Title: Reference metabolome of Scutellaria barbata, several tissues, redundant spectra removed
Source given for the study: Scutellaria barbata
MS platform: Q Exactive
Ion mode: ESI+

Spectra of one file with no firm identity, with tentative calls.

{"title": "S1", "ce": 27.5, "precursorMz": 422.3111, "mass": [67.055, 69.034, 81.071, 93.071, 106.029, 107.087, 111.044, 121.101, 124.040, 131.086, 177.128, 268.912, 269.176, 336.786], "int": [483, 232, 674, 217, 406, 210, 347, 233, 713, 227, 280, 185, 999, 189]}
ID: Fragments with one fitting formula: 131.086 C10H11+, 124.040 C6H6NO2+, 121.101 C9H13+, 111.044 C6H7O2+, 81.071 C6H9+.

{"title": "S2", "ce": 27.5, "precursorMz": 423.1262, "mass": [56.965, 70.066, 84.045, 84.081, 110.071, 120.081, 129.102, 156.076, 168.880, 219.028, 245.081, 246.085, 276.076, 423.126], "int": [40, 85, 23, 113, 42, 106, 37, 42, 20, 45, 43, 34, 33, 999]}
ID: Fragments with one fitting formula: 129.102 C6H13N2O+, 120.081 C8H10N+, 110.071 C5H8N3+, 84.081 C5H10N+, 84.045 C4H6NO+, 70.066 C4H8N+. Ranked ion formulas (unconfirmed): C16H19N6O8+ (score 0.11, explains 75%).

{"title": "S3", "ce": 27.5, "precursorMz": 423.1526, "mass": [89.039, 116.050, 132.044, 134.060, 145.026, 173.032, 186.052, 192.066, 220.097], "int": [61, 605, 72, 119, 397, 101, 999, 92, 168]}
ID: Likely CCOC(=O)C(=NOC)c1ccccc1CON=C(C)c1cccc(C(F)(F)F)c1 (C21H21F3N2O4, [M+H]+). Class: Benzene and substituted derivatives. Confidence 0.76.
Chance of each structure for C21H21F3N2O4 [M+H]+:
76% CCOC(=O)C(=NOC)c1ccccc1CON=C(C)c1cccc(C(F)(F)F)c1
7% CON=C(C(=O)OC)c1ccccc1CCON=C(C)c1cccc(C(F)(F)F)c1
17% something else
Peaks:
116.050: C8H6N+
132.044: C8H6NO+
134.060: C8H8NO+
145.026: C7H4F3+
173.032: C7H4F3N2+
186.052: C9H7F3N+
192.066: C10H10NO3+
220.097: C12H14NO3+

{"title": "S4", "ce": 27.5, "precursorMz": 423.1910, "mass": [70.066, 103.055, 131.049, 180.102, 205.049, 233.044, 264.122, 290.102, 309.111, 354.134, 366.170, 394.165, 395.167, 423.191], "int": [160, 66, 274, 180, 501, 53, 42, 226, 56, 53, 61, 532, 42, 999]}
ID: Best ion formula, uncertain: C24H27N2O5+. Confidence 0.55.
Peaks:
70.066: C4H8N+
103.055: C8H7+
131.049: C9H7O+
180.102: C10H14NO2+
205.049: C11H9O4+
233.044: C12H9O5+
290.102: C15H16NO5+
309.111: C19H17O4+
354.134: C20H20NO5+ loss of C4H7N
366.170: C22H24NO4+ loss of C2H3NO
394.165: C23H24NO5+ loss of CH3N
423.191: C24H27N2O5+ precursor

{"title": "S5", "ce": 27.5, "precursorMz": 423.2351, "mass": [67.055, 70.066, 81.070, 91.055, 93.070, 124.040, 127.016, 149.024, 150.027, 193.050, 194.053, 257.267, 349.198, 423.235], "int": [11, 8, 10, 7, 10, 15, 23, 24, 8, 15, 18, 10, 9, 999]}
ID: Fragments with one fitting formula: 124.040 C6H6NO2+, 93.070 C7H9+, 91.055 C7H7+, 81.070 C6H9+, 67.055 C5H7+.

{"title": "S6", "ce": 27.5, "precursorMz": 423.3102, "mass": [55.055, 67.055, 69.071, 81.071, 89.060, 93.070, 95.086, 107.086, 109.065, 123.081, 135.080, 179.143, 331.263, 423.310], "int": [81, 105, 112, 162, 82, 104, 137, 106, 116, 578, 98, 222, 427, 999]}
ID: Ion C25H43O5+, likely [M+H]+ of C25H42O5; structure open. Confidence 0.81.
Chance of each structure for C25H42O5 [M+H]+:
16% CCCCCc1oc(C=CCCCCCCCCC(=O)OCC(O)CO)c(C)c1C (in silico)
84% something else
Peaks:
55.055: C4H7+
67.055: C5H7+
69.071: C5H9+
81.071: C6H9+
93.070: C7H9+
95.086: C7H11+
107.086: C8H11+
109.065: C7H9O+
123.081: C8H11O+
135.080: C9H11O+
179.143: C12H19O+
331.263: C22H35O2+ loss of C3H8O3
423.310: C25H43O5+ precursor

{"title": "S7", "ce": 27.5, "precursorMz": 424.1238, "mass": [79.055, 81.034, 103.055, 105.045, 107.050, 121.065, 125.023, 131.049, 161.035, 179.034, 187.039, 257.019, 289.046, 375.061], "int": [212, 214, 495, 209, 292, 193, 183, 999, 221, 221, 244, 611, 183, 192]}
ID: Fragments with one fitting formula: 125.023 C6H5O3+, 121.065 C8H9O+, 107.050 C7H7O+, 105.045 C6H5N2+, 103.055 C8H7+.

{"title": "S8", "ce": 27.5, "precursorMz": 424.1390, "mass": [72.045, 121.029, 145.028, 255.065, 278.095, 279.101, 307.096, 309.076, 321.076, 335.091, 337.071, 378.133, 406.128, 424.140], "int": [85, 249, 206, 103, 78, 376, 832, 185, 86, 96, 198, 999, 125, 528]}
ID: Ion C23H22NO7+, likely [M+H]+ of C23H21NO7; structure open. Confidence 0.72.
Peaks:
72.045: C3H6NO+
121.029: C7H5O2+
145.028: C9H5O2+
255.065: C15H11O4+
279.101: C18H15O3+
307.096: C19H15O4+
309.076: C18H13O5+
321.076: C19H13O5+
335.091: C20H15O5+ loss of C3H7NO2
337.071: C19H13O6+ loss of C4H9NO
378.133: C22H20NO5+ loss of CH2O2
406.128: C23H20NO6+ loss of H2O
424.140: C23H22NO7+ precursor

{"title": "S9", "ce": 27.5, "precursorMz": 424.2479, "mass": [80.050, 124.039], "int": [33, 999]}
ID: Ion C26H34NO4+, likely [M+H]+ of C26H33NO4; structure open. Confidence 0.72.
Peaks:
124.039: C6H6NO2+

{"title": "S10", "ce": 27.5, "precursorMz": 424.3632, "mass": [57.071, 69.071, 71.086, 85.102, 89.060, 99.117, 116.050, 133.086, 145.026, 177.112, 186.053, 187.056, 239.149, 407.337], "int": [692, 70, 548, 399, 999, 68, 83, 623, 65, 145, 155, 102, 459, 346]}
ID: Tentatively Laureth-5, CCCCCCCCCCCCOCCOCCOCCOCCOCCO or a related isomer (C22H46O6, [M+NH4]+). Class: Organooxygen compounds. Confidence 0.68.
Chance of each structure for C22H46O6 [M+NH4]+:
68% Laureth-5, CCCCCCCCCCCCOCCOCCOCCOCCOCCO
7% CCCCCC(C)CCCCCOCCOCCOCCOCCOCCO
6% CCCCCCCCC(C)CCOCCOCCOCCOCCOCCO
3% CCCCCCC(C)CCCCOCCOCCOCCOCCOCCO
16% something else
Peaks:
57.071: C4H9+
69.071: C5H9+
71.086: C5H11+
85.102: C6H13+
99.117: C7H15+
239.149: C10H23O6+
407.337: C22H47O6+ loss of NH3

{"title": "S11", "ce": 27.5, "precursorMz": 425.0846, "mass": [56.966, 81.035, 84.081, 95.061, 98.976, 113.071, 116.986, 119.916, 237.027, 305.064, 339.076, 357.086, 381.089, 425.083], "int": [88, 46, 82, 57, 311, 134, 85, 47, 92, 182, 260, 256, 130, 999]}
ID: Fragments with one fitting formula: 113.071 C5H9N2O+, 95.061 C5H7N2+, 84.081 C5H10N+.

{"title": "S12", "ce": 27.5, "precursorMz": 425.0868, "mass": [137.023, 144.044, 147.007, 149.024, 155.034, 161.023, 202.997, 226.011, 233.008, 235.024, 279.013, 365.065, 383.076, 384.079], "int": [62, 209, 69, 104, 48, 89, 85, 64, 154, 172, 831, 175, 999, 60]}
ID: Ion C22H17O9+, likely [M+H]+ of C22H16O9; structure open. Confidence 0.81.
Chance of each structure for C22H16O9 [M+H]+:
24% COC1=CC(=O)c2c(c(OC(C)=O)c3oc4cc(OC)cc(C)c4c(=O)c3c2O)C1=O
76% something else
Peaks:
137.023: C7H5O3+
149.024: C8H5O3+
155.034: C7H7O4+
161.023: C9H5O3+
235.024: C11H7O6+
279.013: C12H7O8+
365.065: C20H13O7+ loss of C2H4O2
383.076: C20H15O8+ loss of C2H2O

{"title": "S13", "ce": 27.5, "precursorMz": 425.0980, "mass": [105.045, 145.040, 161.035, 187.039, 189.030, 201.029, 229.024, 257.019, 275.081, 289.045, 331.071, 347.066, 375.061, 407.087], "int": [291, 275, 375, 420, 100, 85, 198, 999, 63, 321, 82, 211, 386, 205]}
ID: Best ion formula, uncertain: C21H17N2O8+. Confidence 0.58.
Peaks:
105.045: C6H5N2+
145.040: C8H5N2O+
161.035: C8H5N2O2+
187.039: C11H7O3+
189.030: C9H5N2O3+
289.045: C13H9N2O6+
331.071: C19H11N2O4+ loss of C2H6O4
347.066: C19H11N2O5+ loss of C2H6O3
375.061: C20H11N2O6+ loss of CH6O2
407.087: C21H15N2O7+ loss of H2O

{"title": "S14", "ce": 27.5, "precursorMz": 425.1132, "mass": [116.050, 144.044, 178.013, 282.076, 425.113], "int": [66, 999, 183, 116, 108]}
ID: Ranked ion formulas (unconfirmed): C25H17N2O5+ (score 0.77, explains 94%). The first would be C25H16N2O5 as [M+H]+. If C25H17N2O5+: peaks explained: 282.076 C16H12NO4+, 144.044 C9H6NO+, 116.050 C8H6N+.

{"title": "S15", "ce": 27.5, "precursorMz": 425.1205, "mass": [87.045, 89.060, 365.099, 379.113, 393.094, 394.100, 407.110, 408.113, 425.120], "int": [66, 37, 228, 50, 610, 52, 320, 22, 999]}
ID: Losses from the precursor: H2O to 407.110, CH4O to 393.094, C2H4O2 to 365.099. Ranked ion formulas (unconfirmed): C18H21N2O10+ (score 0.65, explains 76%). The first would be C18H20N2O10 as [M+H]+. If C18H21N2O10+: assigned ions: 407.110 C18H19N2O9+, 393.094 C17H17N2O9+, 379.113 C17H19N2O8+, 365.099 C16H17N2O8+, 89.060 C4H9O2+, 87.045 C4H7O2+.
